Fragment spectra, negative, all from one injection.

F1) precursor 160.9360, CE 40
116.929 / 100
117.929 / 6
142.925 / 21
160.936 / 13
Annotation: Reads as inorganic or metal-containing ion. Estimated probability 0.80. Observed at 4.3 min.

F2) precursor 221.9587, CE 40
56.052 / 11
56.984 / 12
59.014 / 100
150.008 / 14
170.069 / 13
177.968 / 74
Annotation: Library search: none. No confident formula. Losses from the precursor: CO2 to 177.968. Observed at 4.3 min.

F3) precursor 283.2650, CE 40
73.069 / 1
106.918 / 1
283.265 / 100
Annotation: Composition C18H35O2-; not identified further. This scan alone may not settle the call. Observed at 4.3 min.

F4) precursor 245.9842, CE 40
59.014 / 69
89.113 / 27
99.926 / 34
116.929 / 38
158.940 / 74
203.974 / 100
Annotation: Reads as inorganic or metal-containing ion. Estimated probability 0.80. Observed at 4.3 min.

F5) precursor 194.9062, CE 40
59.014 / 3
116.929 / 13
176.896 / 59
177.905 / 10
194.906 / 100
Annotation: Reads as inorganic or metal-containing ion. Estimated probability 0.80. Observed at 4.3 min.

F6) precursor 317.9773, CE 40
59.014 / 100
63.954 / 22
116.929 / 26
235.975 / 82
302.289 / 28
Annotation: Likely salt cluster ion: C6H11NO8PNaK-. Estimated probability 0.85. Observed at 4.4 min.

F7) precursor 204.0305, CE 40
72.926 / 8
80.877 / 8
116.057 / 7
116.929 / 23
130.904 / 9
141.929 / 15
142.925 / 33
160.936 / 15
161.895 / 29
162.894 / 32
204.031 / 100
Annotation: Reads as inorganic or metal-containing ion. Estimated probability 0.80. Observed at 4.4 min.

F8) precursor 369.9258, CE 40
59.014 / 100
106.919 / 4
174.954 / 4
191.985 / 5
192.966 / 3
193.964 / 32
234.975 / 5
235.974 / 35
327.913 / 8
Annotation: Reads as inorganic or metal-containing ion. Estimated probability 0.80. Observed at 4.4 min.

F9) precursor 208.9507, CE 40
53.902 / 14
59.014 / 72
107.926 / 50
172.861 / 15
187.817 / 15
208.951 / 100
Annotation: Reads as inorganic or metal-containing ion. Estimated probability 0.65. Observed at 4.4 min.

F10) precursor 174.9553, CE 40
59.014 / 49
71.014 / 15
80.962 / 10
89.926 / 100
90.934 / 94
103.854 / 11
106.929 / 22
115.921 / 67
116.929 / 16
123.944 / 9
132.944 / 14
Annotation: Reads as inorganic or metal-containing ion. Estimated probability 0.80. Observed at 4.5 min.

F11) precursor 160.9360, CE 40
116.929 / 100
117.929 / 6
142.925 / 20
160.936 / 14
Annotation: Reads as inorganic or metal-containing ion. Estimated probability 0.80. Observed at 4.5 min.

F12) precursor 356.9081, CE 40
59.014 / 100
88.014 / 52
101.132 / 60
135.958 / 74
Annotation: Reads as inorganic or metal-containing ion. This scan alone may not settle the call. Estimated probability 0.78. Observed at 4.5 min.

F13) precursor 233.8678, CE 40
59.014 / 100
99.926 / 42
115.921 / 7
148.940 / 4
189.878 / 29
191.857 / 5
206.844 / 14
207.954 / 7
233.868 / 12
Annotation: Reads as inorganic or metal-containing ion. Estimated probability 0.80. Observed at 4.5 min.

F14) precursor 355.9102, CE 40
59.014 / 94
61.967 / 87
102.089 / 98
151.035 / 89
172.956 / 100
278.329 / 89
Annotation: Reads as inorganic or metal-containing ion. This scan alone may not settle the call. Estimated probability 0.78. Observed at 4.5 min.

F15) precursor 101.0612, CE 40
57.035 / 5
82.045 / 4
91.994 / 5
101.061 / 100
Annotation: Ion C5H9O2-, likely [M-H]- of C5H10O2; structure open. Observed at 4.5 min.

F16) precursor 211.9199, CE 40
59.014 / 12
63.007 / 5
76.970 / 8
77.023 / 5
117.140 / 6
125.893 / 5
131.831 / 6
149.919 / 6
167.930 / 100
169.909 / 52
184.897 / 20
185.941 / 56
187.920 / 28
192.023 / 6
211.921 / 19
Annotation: Reads as inorganic or metal-containing ion. Estimated probability 0.80. Observed at 4.5 min.

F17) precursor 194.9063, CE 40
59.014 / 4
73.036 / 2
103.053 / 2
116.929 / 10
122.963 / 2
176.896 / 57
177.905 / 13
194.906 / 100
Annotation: Reads as inorganic or metal-containing ion. Estimated probability 0.80. Observed at 4.5 min.

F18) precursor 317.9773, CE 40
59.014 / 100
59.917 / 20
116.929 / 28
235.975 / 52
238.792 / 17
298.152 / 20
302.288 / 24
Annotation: Likely salt cluster ion: C6H11NO8PNaK-. Estimated probability 0.83. Observed at 4.5 min.

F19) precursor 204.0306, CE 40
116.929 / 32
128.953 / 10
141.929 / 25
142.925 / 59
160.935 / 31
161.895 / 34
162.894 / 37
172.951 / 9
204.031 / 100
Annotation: Reads as inorganic or metal-containing ion. Estimated probability 0.80. Observed at 4.5 min.

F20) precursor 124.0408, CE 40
54.059 / 27
66.035 / 55 C4H4N-
94.030 / 100 C5H4NO-
124.041 / 61 C6H6NO2- precursor
Annotation: Ion C6H6NO2-, likely [M-H]- of C6H7NO2; structure open. Estimated probability 0.88. Observed at 4.5 min.
Candidates for C6H7NO2 [M-H]-, with the chance of each: 0.10 5-(hydroxymethyl)-1H-pyrrole-2-carbaldehyde, O=Cc1ccc(CO)[nH]1; 0.06 2-hydroxy-1-(1H-pyrrol-2-yl)ethanone, O=C(CO)c1ccc[nH]1 (in silico); 0.04 6-(hydroxymethyl)pyridin-3-ol, OCc1ccc(O)cn1; 0.80 not listed

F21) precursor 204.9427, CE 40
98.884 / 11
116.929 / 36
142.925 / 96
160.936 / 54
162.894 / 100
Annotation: Reads as inorganic or metal-containing ion. Estimated probability 0.80. Observed at 4.5 min.

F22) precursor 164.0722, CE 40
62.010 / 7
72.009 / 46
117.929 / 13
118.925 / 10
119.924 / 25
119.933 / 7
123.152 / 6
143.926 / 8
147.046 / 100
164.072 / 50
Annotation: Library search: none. Candidate ion formulas, none certain: C9H10NO2- (43% of fragment height). Top candidate: [M-H]- of C9H11NO2. Assuming C9H10NO2-: main product ions: 147.046 C9H7O2-, 72.009 C2H2NO2-. Losses from the precursor: NH3 to 147.046. Observed at 4.6 min.

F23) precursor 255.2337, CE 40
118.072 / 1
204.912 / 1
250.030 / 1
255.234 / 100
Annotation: Composition C16H31O2-; not identified further. Observed at 4.6 min.

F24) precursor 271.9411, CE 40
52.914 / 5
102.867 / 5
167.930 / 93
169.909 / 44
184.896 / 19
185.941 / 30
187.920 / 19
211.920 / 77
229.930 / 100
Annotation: Reads as inorganic or metal-containing ion. Estimated probability 0.80. Observed at 4.6 min.

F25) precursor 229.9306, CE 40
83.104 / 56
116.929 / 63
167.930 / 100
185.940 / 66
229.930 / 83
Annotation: Reads as inorganic or metal-containing ion. Estimated probability 0.65. Observed at 4.6 min.

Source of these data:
Species: Mus musculus
Mass spectrometer: Thermo Q Exactive HF hybrid Orbitrap
Preparation in this study: Cortex ground in liquid nitrogen, extracted with 80% methanol, diluted to 53% methanol, centrifuged. Reversed-phase UHPLC (Hypersil GOLD aQ) on Q Exactive HF, positive and negative modes; Compound Discoverer 3.1.
Genotype: wild type
Material: anterior cingulate cortex
Strain: C57 (wild-type control for Shank3b)
Sample: chromatography: Reversed phase; Thermo Hypersil GOLD aQ (100 x 2.1mm,1.9um); treatment: WT
Title: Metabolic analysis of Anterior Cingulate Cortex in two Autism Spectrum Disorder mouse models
